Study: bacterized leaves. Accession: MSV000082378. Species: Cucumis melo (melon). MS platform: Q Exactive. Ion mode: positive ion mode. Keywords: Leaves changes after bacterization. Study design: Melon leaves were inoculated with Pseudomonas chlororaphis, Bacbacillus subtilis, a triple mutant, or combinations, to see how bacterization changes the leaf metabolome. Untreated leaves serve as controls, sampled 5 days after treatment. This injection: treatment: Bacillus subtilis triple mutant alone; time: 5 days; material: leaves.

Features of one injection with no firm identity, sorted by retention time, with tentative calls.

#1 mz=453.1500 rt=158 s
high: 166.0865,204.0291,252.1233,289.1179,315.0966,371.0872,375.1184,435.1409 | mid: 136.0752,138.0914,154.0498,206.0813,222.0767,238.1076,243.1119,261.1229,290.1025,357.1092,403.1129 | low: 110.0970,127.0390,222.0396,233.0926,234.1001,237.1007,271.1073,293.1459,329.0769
Tentative formulas, best first: C20H25N2O10+ (100% of fragment height). Top candidate: [M+H]+ of C20H24N2O10. If C20H25N2O10+: peaks explained: 435.1409 C20H23N2O9+, 403.1129 C19H19N2O8+, 375.1184 C18H19N2O7+, 371.0872 C18H15N2O7+, 357.1092 C18H17N2O6+, 315.0966 C16H15N2O5+, 290.1025 C15H16NO5+, 289.1179 C15H17N2O4+, 271.1073 C15H15N2O3+, 261.1229 C14H17N2O3+, 252.1233 C13H18NO4+, 243.1119 C14H15N2O2+, 238.1076 C12H16NO4+, 233.0926 C12H13N2O3+, 222.0767 C11H12NO4+, 222.0396 C10H8NO5+, 206.0813 C11H12NO3+, 204.0291 C10H6NO4+, 166.0865 C9H12NO2+, 154.0498 C7H8NO3+, 138.0914 C8H12NO+, 136.0752 C8H10NO+, 127.0390 C6H7O3+, 110.0970 C7H12N+. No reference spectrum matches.

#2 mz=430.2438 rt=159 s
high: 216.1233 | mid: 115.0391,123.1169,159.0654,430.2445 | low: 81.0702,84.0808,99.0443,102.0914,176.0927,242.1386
[M+H]+ of C21H35NO8, probably COC(=O)CCC(=O)OCCN1C(C)(C)CC(OC(=O)CCC(=O)OC)CC1(C)C.
Assigned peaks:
- 430.2445 precursor
- 242.1386 C12H20NO4+
- 216.1233 C10H18NO4+
- 159.0654 C7H11O4+ from *CCOC(=O)CCC(=O)OC
- 123.1169 C9H15+
- 115.0391 C5H7O3+ from *C(=O)CCC(=O)OC
- 102.0914 C5H12NO+
- 99.0443 C5H7O2+
- 84.0808 C5H10N+ tetrahydropyridinium (piperidine type)
- 81.0702 C6H9+
Possible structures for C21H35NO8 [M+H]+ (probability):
- COC(=O)CCC(=O)OCCN1C(C)(C)CC(OC(=O)CCC(=O)OC)CC1(C)C (0.78)
- none of these (0.22)

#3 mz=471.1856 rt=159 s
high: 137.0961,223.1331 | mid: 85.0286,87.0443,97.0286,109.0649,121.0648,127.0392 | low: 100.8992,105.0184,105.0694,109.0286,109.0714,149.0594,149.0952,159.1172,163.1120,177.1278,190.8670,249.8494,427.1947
Ion formula probably C22H31O11+.
Assigned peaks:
- 427.1947 C21H31O9+
- 223.1331 C13H19O3+
- 177.1278 C12H17O+
- 159.1172 C12H15+
- 137.0961 C9H13O+
- 127.0392 C6H7O3+
- 121.0648 C8H9O+
- 109.0649 C7H9O+
- 109.0286 C6H5O2+
- 97.0286 C5H5O2+
- 87.0443 C4H7O2+
- 85.0286 C4H5O2+

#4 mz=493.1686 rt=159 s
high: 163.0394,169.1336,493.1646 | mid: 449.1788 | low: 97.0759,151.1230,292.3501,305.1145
Losses from the precursor: CO2 to 449.1788. By mass alone: 151.1230 C9H15N2+, 97.0759 C5H9N2+. Tentative formulas, best first: C19H29N2O13+ (88% of fragment height). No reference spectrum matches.

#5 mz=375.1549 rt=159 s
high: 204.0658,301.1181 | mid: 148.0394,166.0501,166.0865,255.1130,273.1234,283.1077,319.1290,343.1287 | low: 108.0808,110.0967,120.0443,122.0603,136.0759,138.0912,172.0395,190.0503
C19H23N2O6+; most likely C19H22N2O6 as [M+H]+. No structure assigned.
Assigned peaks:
- 343.1287 C18H19N2O5+
- 319.1290 C16H19N2O5+
- 301.1181 C16H17N2O4+
- 283.1077 C16H15N2O3+
- 273.1234 C15H17N2O3+
- 255.1130 C15H15N2O2+
- 204.0658 C11H10NO3+
- 190.0503 C10H8NO3+
- 172.0395 C10H6NO2+
- 166.0865 C9H12NO2+
- 166.0501 C8H8NO3+
- 148.0394 C8H6NO2+
- 138.0912 C8H12NO+
- 108.0808 C7H10N+

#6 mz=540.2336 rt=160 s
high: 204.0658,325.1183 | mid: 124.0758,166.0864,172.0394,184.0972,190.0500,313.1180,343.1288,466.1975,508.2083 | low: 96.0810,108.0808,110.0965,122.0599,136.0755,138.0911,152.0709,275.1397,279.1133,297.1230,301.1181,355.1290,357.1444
Ion formula probably C28H34N3O8+.
Assigned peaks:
- 508.2083 C27H30N3O7+
- 466.1975 C25H28N3O6+
- 357.1444 C19H21N2O5+
- 355.1290 C19H19N2O5+
- 343.1288 C18H19N2O5+
- 325.1183 C18H17N2O4+
- 313.1180 C17H17N2O4+
- 301.1181 C16H17N2O4+
- 297.1230 C17H17N2O3+
- 204.0658 C11H10NO3+
- 190.0500 C10H8NO3+
- 184.0972 C9H14NO3+
- 172.0394 C10H6NO2+
- 166.0864 C9H12NO2+
- 138.0911 C8H12NO+
- 136.0755 C8H10NO+
- 124.0758 C7H10NO+
- 122.0599 C7H8NO+

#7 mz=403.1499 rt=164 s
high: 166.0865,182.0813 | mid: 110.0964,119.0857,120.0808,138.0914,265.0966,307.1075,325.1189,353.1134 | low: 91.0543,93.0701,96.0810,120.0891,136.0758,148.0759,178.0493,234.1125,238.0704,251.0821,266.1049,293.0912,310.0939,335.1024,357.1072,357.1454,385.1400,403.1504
Ion formula probably C20H23N2O7+. A better scan would help confirm this.
Assigned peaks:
- 403.1504 precursor
- 385.1400 C20H21N2O6+
- 357.1454 C19H21N2O5+
- 353.1134 C19H17N2O5+
- 335.1024 C19H15N2O4+
- 325.1189 C18H17N2O4+
- 310.0939 C14H16NO7+
- 307.1075 C18H15N2O3+
- 293.0912 C17H13N2O3+
- 265.0966 C16H13N2O2+
- 238.0704 C11H12NO5+
- 182.0813 C9H12NO3+
- 178.0493 C9H8NO3+
- 166.0865 C9H12NO2+
- 148.0759 C9H10NO+
- 138.0914 C8H12NO+
- 136.0758 C8H10NO+
- 120.0808 C8H10N+
- 119.0857 C9H11+
- 110.0964 C7H12N+
- 96.0810 C6H10N+
- 93.0701 C7H9+

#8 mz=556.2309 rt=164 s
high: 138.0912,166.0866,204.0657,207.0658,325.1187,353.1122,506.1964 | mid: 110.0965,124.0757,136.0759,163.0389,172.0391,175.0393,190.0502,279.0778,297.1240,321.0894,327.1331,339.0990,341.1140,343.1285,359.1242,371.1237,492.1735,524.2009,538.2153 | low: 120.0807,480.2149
Ion formula probably C28H34N3O9+.
Assigned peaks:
- 524.2009 C27H30N3O8+
- 371.1237 C19H19N2O6+
- 359.1242 C18H19N2O6+
- 353.1122 C19H17N2O5+
- 343.1285 C18H19N2O5+
- 341.1140 C18H17N2O5+
- 339.0990 C18H15N2O5+
- 327.1331 C18H19N2O4+
- 325.1187 C18H17N2O4+
- 297.1240 C17H17N2O3+
- 279.0778 C16H11N2O3+
- 207.0658 C11H11O4+
- 204.0657 C11H10NO3+
- 190.0502 C10H8NO3+
- 175.0393 C10H7O3+
- 172.0391 C10H6NO2+
- 166.0866 C9H12NO2+
- 163.0389 C9H7O3+
- 138.0912 C8H12NO+
- 136.0759 C8H10NO+
- 124.0757 C7H10NO+
- 120.0807 C8H10N+
- 110.0965 C7H12N+

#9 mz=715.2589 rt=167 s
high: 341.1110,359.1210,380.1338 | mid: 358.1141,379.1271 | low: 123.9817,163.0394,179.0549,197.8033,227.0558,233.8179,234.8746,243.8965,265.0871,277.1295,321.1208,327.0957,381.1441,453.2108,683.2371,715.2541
Ion formula probably C35H40N4NaO11+.
Assigned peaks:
- 715.2541 precursor
- 358.1141 C15H20NO9+
- 327.0957 C15H16N2NaO5+
- 265.0871 C17H13O3+
- 163.0394 C9H7O3+

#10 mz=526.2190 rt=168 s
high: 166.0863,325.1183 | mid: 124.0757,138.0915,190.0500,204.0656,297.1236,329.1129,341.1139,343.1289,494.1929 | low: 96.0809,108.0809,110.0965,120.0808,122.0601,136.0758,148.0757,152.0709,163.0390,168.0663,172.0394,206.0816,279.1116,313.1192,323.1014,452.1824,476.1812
C27H32N3O8+; most likely C27H31N3O8 as [M+H]+. No structure assigned.
Assigned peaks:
- 494.1929 C26H28N3O7+
- 476.1812 C26H26N3O6+
- 452.1824 C24H26N3O6+
- 343.1289 C18H19N2O5+
- 341.1139 C18H17N2O5+
- 329.1129 C17H17N2O5+
- 325.1183 C18H17N2O4+
- 323.1014 C18H15N2O4+
- 313.1192 C17H17N2O4+
- 297.1236 C17H17N2O3+
- 206.0816 C11H12NO3+
- 204.0656 C11H10NO3+
- 190.0500 C10H8NO3+
- 172.0394 C10H6NO2+
- 168.0663 C8H10NO3+
- 166.0863 C9H12NO2+
- 163.0390 C9H7O3+
- 152.0709 C8H10NO2+
- 148.0757 C9H10NO+
- 138.0915 C8H12NO+
- 136.0758 C8H10NO+
- 124.0757 C7H10NO+
- 122.0601 C7H8NO+
- 120.0808 C8H10N+
- 110.0965 C7H12N+
- 108.0809 C7H10N+
- 96.0809 C6H10N+

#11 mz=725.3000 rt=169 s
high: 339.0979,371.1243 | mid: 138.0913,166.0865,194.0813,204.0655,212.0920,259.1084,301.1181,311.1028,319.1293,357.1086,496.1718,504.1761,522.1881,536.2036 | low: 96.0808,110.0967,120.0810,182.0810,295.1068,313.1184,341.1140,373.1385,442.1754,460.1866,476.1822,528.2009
By mass alone: 120.0810 C8H10N+, 110.0967 C7H12N+. No confident formula. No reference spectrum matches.

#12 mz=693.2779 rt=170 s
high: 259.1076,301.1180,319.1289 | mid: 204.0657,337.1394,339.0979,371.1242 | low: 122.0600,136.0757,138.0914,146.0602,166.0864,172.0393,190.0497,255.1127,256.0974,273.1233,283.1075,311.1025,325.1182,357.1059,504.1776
C35H41N4O11+; most likely C35H40N4O11 as [M+H]+. No structure assigned.
Assigned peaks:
- 504.1776 C27H26N3O7+
- 371.1242 C19H19N2O6+
- 339.0979 C18H15N2O5+
- 337.1394 C16H21N2O6+
- 325.1182 C18H17N2O4+
- 319.1289 C16H19N2O5+
- 311.1025 C17H15N2O4+
- 301.1180 C16H17N2O4+
- 273.1233 C15H17N2O3+
- 259.1076 C14H15N2O3+
- 255.1127 C15H15N2O2+
- 204.0657 C11H10NO3+
- 172.0393 C10H6NO2+
- 166.0864 C9H12NO2+
- 138.0914 C8H12NO+

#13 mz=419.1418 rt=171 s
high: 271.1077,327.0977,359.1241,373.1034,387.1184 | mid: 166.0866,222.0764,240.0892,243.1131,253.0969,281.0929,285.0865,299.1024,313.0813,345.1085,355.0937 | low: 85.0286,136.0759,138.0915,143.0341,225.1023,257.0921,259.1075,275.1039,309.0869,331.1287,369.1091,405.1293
By mass alone: 138.0915 C8H12NO+, 136.0759 C8H10NO+, 85.0286 C4H5O2+. No confident formula. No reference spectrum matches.

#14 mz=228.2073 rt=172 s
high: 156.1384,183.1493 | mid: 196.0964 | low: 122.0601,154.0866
Ion formula probably C12H26N3O+. A better scan would help confirm this.
Assigned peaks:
- 183.1493 C10H19N2O+
- 156.1384 C9H18NO+

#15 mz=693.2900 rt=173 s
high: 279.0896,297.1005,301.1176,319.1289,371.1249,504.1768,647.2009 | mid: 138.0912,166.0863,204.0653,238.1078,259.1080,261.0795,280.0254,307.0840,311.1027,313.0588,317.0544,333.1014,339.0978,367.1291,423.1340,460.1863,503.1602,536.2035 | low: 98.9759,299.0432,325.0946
No confident formula. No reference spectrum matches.

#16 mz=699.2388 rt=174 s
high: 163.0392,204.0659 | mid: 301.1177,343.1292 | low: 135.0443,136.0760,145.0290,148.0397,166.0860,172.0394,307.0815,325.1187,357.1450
Tentative formulas, best first: C27H44N2O17P+ (100% of fragment height). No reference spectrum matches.

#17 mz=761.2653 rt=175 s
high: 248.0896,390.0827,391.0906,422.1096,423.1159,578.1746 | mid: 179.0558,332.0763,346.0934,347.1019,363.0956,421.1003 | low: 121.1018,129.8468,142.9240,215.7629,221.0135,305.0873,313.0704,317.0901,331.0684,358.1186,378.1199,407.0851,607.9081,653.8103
Ion formula probably C36H42N4NaO13+. Another ion of the same compound would help confirm this.
Assigned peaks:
- 578.1746 C27H29N3NaO10+
- 390.0827 C18H16NO9+
- 358.1186 C21H16N3O3+
- 346.0934 C17H16NO7+
- 332.0763 C16H14NO7+
- 248.0896 C11H15NNaO4+

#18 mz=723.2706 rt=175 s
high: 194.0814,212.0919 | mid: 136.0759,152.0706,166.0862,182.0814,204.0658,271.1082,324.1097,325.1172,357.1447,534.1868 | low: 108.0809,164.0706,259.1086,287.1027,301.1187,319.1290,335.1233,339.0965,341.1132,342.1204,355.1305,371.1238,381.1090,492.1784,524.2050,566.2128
By mass alone: 136.0759 C8H10NO+, 108.0809 C7H10N+. Commonly read as 136.0759 (tyrosine immonium), though other structures fit. No confident formula. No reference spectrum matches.

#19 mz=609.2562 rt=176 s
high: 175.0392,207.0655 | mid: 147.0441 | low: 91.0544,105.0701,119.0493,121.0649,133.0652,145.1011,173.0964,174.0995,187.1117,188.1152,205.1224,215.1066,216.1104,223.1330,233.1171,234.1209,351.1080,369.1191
C30H41O13+; most likely C30H40O13 as [M+H]+. No structure assigned.
Assigned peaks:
- 215.1066 C14H15O2+
- 207.0655 C11H11O4+
- 205.1224 C13H17O2+
- 187.1117 C13H15O+
- 175.0392 C10H7O3+
- 173.0964 C12H13O+
- 147.0441 C9H7O2+
- 121.0649 C8H9O+
- 119.0493 C8H7O+
